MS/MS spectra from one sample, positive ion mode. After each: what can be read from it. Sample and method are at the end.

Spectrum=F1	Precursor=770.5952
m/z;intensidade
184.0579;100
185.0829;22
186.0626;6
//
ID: Best ion formula, uncertain: C47H80NO7+. A better scan would help confirm this. It comes off at 20.1 min.

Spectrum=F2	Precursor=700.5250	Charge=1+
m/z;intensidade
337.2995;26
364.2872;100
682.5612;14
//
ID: Best ion formula, uncertain: C39H75NO7P+. A better scan would help confirm this. It comes off at 20.5 min.

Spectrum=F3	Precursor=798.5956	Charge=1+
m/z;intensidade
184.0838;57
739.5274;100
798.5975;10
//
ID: Best ion formula, uncertain: C45H85NO8P+. A better scan would help confirm this. It comes off at 20.5 min.

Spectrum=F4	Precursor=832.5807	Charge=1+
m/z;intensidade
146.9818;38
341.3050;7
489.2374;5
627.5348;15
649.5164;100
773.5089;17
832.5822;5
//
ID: Losses from the precursor: C3H9N to 773.5089. Fragment formulas: 773.5089 C43H75NaO8P+, 341.3050 C21H41O3+, 146.9818 C2H5NaO4P+. A weak lead: PC 38:4, C46H84NO8P, [M+Na]+. It comes off at 20.7 min.

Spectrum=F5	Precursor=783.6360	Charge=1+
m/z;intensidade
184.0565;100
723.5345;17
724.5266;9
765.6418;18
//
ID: Best ion formula, uncertain: C45H88N2O6P+. A better scan would help confirm this. Much of the strong signal is not assigned to this ion. It comes off at 20.8 min.

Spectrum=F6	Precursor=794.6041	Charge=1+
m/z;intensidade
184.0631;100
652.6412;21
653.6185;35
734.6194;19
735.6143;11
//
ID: Best ion formula, uncertain: C46H85NO7P+. A better scan would help confirm this. It comes off at 20.8 min.

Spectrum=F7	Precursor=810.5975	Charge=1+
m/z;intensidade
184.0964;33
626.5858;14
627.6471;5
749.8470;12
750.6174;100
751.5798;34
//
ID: Fragments: 626.5858 C42H76NO2+, 184.0964 C9H14NO3+. C46H85NO8P+; most likely C46H84NO8P as [M+H]+. No structure assigned. Class: Glycerophospholipids. It comes off at 20.9 min.

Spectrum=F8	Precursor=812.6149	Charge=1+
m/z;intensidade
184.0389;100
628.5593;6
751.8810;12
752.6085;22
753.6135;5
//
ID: Best ion formula, uncertain: C44H88NNaO8P+. Class: Glycerophospholipids. A better scan would help confirm this. It comes off at 21.0 min.

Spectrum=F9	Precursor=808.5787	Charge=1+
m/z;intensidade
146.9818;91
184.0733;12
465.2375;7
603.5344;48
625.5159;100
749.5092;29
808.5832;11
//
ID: Main product ions: 749.5092 C41H75NaO8P+, 465.2375 C23H39NaO6P+, 146.9818 C2H5NaO4P+. C44H84NNaO8P+; most likely C44H84NO8P as [M+Na]+. No structure assigned. Class: Glycerophospholipids. It comes off at 21.1 min.

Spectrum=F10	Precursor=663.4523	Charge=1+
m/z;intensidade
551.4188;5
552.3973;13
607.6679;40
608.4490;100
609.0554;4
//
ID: The ion is C42H64O4P+. A better scan would help confirm this. Much of the strong signal is not assigned to this ion. It comes off at 21.2 min.

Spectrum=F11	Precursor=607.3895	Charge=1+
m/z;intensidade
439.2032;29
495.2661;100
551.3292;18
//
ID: Losses from the precursor: C4H8 to 551.3292. Assigned ions: 495.2661 C30H40O4P+, 439.2032 C26H32O4P+. C38H56O4P+; most likely C38H55O4P as [M+H]+. No structure assigned. Class: Organic phosphoric acids and derivatives. It comes off at 21.2 min.
Candidates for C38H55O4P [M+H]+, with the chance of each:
- CC(C)(C)c1ccc(OP(=O)(Oc2ccc(C(C)(C)C)cc2C(C)(C)C)Oc2ccc(C(C)(C)C)cc2C(C)(C)C)cc1 (in silico): 0.16
- (2-tert-butylphenyl) bis(2,4-ditert-butylphenyl) phosphate, CC(C)(C)c1ccc(OP(=O)(Oc2ccccc2C(C)(C)C)Oc2ccc(C(C)(C)C)cc2C(C)(C)C)c(C(C)(C)C)c1: 0.04
- other: 0.80

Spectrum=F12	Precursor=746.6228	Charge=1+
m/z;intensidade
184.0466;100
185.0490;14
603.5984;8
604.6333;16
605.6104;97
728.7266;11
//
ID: Best ion formula, uncertain: C42H86N2O6P+. The selected precursor is its M+1 isotope peak. It comes off at 21.3 min.

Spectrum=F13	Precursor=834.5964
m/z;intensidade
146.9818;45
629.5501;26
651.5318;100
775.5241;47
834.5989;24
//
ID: Losses from the precursor: C3H9N to 775.5241. Peaks explained: 775.5241 C43H77NaO8P+, 146.9818 C2H5NaO4P+. Best ion formula, uncertain: C46H86NNaO8P+. Class: Glycerophospholipids. It comes off at 21.4 min.

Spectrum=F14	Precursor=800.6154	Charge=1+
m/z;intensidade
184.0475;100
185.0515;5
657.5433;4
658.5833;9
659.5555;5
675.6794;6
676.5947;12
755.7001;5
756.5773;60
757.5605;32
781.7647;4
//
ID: Best ion formula, uncertain: C45H87NO8P+. A better scan would help confirm this. Much of the strong signal is not assigned to this ion. It comes off at 21.5 min.

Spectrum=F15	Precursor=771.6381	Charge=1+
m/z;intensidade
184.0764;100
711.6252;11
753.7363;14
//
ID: Likely the lipid SM 39:2;O2 (C44H87N2O6P, [M+H]+). It comes off at 21.6 min.

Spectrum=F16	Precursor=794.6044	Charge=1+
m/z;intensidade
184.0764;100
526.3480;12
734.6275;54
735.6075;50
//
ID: Best ion formula, uncertain: C46H85NO7P+. A better scan would help confirm this. It comes off at 21.6 min.

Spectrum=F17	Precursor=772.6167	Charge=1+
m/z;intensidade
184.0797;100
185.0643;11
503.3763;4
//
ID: Best ion formula, uncertain: C44H87NO7P+. A better scan would help confirm this. Much of the strong signal is not assigned to this ion. It comes off at 21.8 min.

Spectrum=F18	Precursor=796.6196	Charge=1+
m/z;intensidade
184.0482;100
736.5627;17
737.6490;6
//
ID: Best ion formula, uncertain: C46H87NO7P+. A better scan would help confirm this. It comes off at 21.9 min.

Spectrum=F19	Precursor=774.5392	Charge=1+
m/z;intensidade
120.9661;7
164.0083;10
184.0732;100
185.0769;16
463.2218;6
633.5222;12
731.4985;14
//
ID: Losses from the precursor: C2H8NO4P to 633.5222. Best ion formula, uncertain: C43H78NNaO7P+. A better scan would help confirm this. It comes off at 21.9 min.

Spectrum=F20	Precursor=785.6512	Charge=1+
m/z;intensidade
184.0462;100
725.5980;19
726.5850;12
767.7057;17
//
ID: Best ion formula, uncertain: C45H90N2O6P+. It comes off at 22.0 min.

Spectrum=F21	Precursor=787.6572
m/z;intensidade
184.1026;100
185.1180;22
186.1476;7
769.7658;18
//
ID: Best ion formula, uncertain: C45H90N2O6P+. The selected precursor is its M+2 isotope peak. It comes off at 22.0 min.

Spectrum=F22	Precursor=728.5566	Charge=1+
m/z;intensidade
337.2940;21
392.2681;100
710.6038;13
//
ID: Best ion formula, uncertain: C41H79NO7P+. Class: Glycerophospholipids. A better scan would help confirm this. It comes off at 22.1 min.

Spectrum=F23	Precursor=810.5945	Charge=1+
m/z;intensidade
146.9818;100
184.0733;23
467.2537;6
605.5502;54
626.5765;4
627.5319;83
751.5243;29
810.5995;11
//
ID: Losses from the precursor: C3H9N to 751.5243. Best ion formula, uncertain: C44H86NNaO8P+. A better scan would help confirm this. It comes off at 22.1 min.

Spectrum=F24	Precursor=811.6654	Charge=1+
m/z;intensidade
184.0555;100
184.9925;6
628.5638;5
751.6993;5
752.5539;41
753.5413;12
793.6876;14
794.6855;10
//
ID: Best ion formula, uncertain: C47H92N2O6P+. A better scan would help confirm this. Much of the strong signal is not assigned to this ion. It comes off at 22.2 min.

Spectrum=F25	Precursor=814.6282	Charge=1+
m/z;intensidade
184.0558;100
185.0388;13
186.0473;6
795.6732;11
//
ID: The ion is C46H89NO8P+. A better scan would help confirm this. Much of the strong signal is not assigned to this ion. It comes off at 22.2 min.

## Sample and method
Source: Homo sapiens
Instrument: LTQ Velos ETD
Study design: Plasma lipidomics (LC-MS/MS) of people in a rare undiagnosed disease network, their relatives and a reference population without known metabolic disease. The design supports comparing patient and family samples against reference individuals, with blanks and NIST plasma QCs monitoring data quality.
Material: blood plasma
Method: LC-MS/MS lipidomics positive mode
Clinical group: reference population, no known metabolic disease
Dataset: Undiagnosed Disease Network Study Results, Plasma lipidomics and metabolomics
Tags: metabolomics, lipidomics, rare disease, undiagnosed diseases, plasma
